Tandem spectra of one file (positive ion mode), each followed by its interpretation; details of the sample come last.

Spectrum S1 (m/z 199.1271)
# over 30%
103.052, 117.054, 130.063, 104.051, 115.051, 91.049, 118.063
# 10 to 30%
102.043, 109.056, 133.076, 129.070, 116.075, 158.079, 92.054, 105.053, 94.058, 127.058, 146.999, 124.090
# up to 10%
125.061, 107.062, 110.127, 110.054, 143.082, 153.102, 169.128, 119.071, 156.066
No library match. No formula scored well. RT = 7.5 min

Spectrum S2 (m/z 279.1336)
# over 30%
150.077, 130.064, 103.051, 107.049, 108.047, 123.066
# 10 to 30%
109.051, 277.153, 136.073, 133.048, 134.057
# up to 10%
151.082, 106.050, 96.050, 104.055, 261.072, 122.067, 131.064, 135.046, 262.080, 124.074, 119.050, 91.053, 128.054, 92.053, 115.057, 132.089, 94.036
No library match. Tentative formulas, best first: C14H19N2O4+ (67% of fragment height). If right, neutral C14H18N2O4, [M+H]+. Under C14H19N2O4+: fragment formulas: 130.064 C9H8N+, 123.066 C4H11O4+, 107.049 C7H7O+, 106.050 C3H8NO3+, 103.051 C3H7N2O2+. RT = 7.7 min

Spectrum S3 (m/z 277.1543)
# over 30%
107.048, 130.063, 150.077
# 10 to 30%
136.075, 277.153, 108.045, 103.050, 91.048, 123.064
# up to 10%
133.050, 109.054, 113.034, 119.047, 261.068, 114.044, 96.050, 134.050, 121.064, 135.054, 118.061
[M+H]+ of C15H20N2O3; a weak lead is Cyclo(Tyr-Leu), CC(C)CC1NC(=O)C(Cc2ccc(O)cc2)NC1=O or something close to it. RT = 7.7 min.
Assigned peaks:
  103.050 C3H7N2O2+ (C12H14O lost)
  107.048 C7H7O+ (C8H14N2O2 lost)
  113.034 C4H5N2O2+ (C11H16O lost)
  130.063 C9H8N+ (C6H13NO3 lost)
  136.075 C8H10NO+ (C7H11NO2 lost)
  150.077 C8H10N2O+•
  277.153 C15H21N2O3+ (precursor)
Possible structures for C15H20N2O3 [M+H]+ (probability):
  Cyclo(Tyr-Leu), CC(C)CC1NC(=O)C(Cc2ccc(O)cc2)NC1=O: 0.32
  CCC(C)C1NC(=O)C(Cc2ccc(O)cc2)NC1=O: 0.09
  other: 0.59

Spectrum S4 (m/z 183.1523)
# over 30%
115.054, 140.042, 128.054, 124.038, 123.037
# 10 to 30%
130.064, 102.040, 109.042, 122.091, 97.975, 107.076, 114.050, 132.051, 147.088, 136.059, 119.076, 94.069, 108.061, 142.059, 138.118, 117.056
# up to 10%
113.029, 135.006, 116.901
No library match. No formula scored well. RT = 7.8 min

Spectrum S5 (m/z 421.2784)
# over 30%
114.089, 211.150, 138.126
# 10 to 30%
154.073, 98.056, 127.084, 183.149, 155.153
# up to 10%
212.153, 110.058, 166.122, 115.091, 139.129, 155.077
Best ion formula, uncertain: C22H37N4O4+. RT = 7.8 min.
Assigned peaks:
  138.126 C9H16N+
  154.073 C7H10N2O2+•
  155.153 C9H19N2+
  166.122 C10H16NO+
  183.149 C10H19N2O+
Possible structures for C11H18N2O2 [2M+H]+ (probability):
  Cyclo(proline-leucine), CC(C)CC1NC(=O)C2CCCN2C1=O: 0.30
  other: 0.70

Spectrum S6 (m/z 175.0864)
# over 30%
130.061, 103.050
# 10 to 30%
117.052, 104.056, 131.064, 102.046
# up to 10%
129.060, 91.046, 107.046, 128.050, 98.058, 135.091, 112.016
Best ion formula, uncertain: C10H11N2O+. A better scan would help confirm this. Some main peaks are unassigned, so the spectrum may be mixed. RT = 7.9 min

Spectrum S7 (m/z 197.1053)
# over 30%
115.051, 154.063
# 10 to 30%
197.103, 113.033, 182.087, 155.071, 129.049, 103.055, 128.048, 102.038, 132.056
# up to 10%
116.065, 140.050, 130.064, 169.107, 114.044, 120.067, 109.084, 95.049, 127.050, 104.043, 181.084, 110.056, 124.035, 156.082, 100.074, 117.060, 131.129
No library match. No formula scored well. Low-mass fragments fit 103.055 C8H7+. RT = 7.9 min

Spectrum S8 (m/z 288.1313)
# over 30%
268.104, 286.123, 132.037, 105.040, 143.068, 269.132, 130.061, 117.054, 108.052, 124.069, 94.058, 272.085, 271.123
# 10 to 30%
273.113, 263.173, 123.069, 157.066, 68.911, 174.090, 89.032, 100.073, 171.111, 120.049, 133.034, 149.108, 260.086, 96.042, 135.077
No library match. No formula scored well. Low-mass fragments fit 117.054 C5H9O3+. RT = 8.0 min

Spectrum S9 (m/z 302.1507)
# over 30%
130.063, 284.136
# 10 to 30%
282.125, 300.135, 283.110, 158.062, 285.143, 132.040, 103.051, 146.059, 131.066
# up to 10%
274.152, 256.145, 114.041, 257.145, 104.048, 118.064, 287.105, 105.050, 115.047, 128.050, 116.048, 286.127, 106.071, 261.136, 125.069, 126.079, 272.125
Ion C16H20N3O3+, likely [M+H]+ of C16H19N3O3; structure open. RT = 8.0 min.
Assigned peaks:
  103.051 C3H7N2O2+ (C13H13NO lost)
  104.048 C7H6N+ (C9H14N2O3 lost)
  116.048 C8H6N+ (C8H14N2O3 lost)
  118.064 C8H8N+ (C8H12N2O3 lost)
  128.050 C9H6N+ (C7H14N2O3 lost)
  132.040 C3H6N3O3+ (C13H14 lost)
  146.059 C9H8NO+ (C7H12N2O2 lost)
  256.145 C15H18N3O+ (CH2O2 lost)
  274.152 C15H20N3O2+ (CO lost)
  284.136 C16H18N3O2+ (H2O lost)

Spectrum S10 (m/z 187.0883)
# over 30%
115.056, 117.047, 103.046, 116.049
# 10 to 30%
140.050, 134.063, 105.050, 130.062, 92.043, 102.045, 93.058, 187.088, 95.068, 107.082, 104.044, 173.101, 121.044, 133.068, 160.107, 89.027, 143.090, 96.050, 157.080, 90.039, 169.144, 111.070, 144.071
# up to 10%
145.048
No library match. No formula scored well. RT = 8.1 min

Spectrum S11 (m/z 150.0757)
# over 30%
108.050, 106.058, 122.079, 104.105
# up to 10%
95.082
Best ion formula, uncertain: C5H12NO4+. Some main peaks are unassigned, so the spectrum may be mixed. RT = 8.4 min

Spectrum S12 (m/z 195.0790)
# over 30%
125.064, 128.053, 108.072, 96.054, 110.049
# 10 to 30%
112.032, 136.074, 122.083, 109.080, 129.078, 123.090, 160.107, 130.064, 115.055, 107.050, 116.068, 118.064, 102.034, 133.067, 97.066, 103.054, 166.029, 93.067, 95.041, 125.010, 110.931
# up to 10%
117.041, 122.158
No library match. No formula scored well. Low-mass fragments fit 115.055 C9H7+, 107.050 C7H7O+, 103.054 C8H7+, 102.034 C7H4N+. RT = 8.4 min

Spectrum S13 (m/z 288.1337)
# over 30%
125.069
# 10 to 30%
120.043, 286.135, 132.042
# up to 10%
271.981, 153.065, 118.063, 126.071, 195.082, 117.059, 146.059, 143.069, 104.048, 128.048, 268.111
Best ion formula, uncertain: C15H18N3O3+. RT = 8.4 min.
Assigned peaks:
  120.043 C7H6NO+ (C8H12N2O2 lost)
  125.069 C6H9N2O+ (C9H9NO2 lost)
  143.069 C7H11O3+ (C8H7N3 lost)
  146.059 C9H8NO+ (C6H10N2O2 lost)
  153.065 C7H9N2O2+ (C8H9NO lost)

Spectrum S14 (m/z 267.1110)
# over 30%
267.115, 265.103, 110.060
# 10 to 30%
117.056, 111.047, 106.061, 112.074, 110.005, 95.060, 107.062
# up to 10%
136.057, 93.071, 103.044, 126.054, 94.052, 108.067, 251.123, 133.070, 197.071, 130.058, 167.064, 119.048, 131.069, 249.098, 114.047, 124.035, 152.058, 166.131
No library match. No formula scored well. Precursor loses H2O to 249.098. Low-mass fragments fit 110.060 C6H8NO+, 95.060 C5H7N2+, 93.071 C7H9+. RT = 8.4 min

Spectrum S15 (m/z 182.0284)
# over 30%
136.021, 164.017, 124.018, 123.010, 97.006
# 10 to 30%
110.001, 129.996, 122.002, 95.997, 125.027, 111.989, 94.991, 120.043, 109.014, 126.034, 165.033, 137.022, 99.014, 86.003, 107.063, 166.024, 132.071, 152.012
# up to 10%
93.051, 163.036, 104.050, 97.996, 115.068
Best ion formula, uncertain: C8H8NO2S+. This spectrum alone may not be enough to confirm it. Some main peaks are unassigned, so the spectrum may be mixed. RT = 8.5 min

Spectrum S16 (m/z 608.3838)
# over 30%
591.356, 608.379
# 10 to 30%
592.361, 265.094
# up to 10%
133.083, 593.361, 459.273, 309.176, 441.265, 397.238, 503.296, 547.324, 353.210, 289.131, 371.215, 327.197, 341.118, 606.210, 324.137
[M+NH4]+ of C26H54O14, probably HO-PEG13-OH, OCCOCCOCCOCCOCCOCCOCCOCCOCCOCCOCCOCCOCCO. RT = 8.6 min.
Assigned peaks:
  265.094 C13H15NO5+•
  591.356 C26H55O14+ (NH3 lost)
  608.379 C26H58NO14+ (precursor)
Possible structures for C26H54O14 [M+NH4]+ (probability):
  HO-PEG13-OH, OCCOCCOCCOCCOCCOCCOCCOCCOCCOCCOCCOCCOCCO: 0.71
  other: 0.29

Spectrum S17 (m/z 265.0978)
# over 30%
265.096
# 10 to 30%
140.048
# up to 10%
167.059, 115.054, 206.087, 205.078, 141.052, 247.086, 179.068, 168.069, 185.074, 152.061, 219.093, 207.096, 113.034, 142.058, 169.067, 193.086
Ion C16H13N2O2+, likely [M+H]+ of C16H12N2O2; structure open. RT = 8.6 min.
Assigned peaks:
  113.034 C4H5N2O2+ (C12H8 lost)
  115.054 C9H7+ (C7H6N2O2 lost)
  140.048 C10H6N+ (C6H7NO2 lost)
  167.059 C11H7N2+ (C5H6O2 lost)
  247.086 C16H11N2O+ (H2O lost)
  265.096 C16H13N2O2+ (precursor)
Possible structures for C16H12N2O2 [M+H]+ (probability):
  Perlolyrine, OCc1ccc(-c2nccc3c2[nH]c2ccccc23)o1: 0.23
  OCc1ccc(-c2nccc3[nH]c4ccccc4c23)o1: 0.07
  other: 0.70

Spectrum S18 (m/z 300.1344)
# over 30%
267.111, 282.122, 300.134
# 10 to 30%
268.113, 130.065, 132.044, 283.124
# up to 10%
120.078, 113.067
Ion C16H18N3O3+, likely [M+H]+ of C16H17N3O3; structure open. RT = 8.6 min

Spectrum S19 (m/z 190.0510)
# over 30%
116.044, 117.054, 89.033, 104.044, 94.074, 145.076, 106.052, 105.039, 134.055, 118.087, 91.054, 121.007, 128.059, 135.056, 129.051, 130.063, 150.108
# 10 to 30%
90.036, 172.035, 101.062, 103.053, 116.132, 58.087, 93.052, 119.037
Composition C10H8NO3+; not identified further. A better scan would help confirm this. Some main peaks are unassigned, so the spectrum may be mixed. RT = 8.8 min

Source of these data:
Organism or sample type: Bacteria (unidentified marine isolate)
MS platform: micrOTOF-Q II
Sample: method: C18 reverse phase, ESI positive, micrOTOF-Q II; material: bacterial culture extract; extract: ethyl acetate; medium: A1 liquid medium; insecticidal activity class: C
Title: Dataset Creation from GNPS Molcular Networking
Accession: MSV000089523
